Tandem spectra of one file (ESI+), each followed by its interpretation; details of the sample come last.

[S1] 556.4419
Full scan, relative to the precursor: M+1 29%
89.0605 100 C4H9O2+
133.0864 50 C6H13O3+
57.0707 46 C4H9+
71.0866 24 C5H11+
177.1128 22 C8H17O4+
371.2306 18 C16H35O9+ loss of C12H27N
301.7788 17
539.4222 14
85.1021 13 C6H13+
[M+NH4]+ of C28H58O9; a weak lead is Octaethylene glycol monododecyl ether, CCCCCCCCCCCCOCCOCCOCCOCCOCCOCCOCCOCCO or something close to it. Class: Organooxygen compounds. Confidence 0.53. Observed at 1.9 min. CE 40.
Possible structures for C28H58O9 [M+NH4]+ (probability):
Octaethylene glycol monododecyl ether, CCCCCCCCCCCCOCCOCCOCCOCCOCCOCCOCCOCCO (0.42)
other (0.58)

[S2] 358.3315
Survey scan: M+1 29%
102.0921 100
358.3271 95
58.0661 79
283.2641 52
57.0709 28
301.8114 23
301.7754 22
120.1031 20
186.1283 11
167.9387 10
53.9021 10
Low-mass fragments fit 120.1031 C5H14NO2+, 102.0921 C5H12NO+. Observed at 1.9 min. CE 40.

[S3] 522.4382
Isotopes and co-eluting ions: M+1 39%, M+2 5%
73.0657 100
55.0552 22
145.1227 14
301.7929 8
Candidate ion formulas, none certain: C28H60NO7+ (score 0.15, explains 42%). Low-mass fragments fit 73.0657 C4H9O+. Observed at 1.9 min. CE 40.

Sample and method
Mass spectrometer: Thermo Q Exactive HF hybrid Orbitrap
Sample metadata: run type: blank
Study: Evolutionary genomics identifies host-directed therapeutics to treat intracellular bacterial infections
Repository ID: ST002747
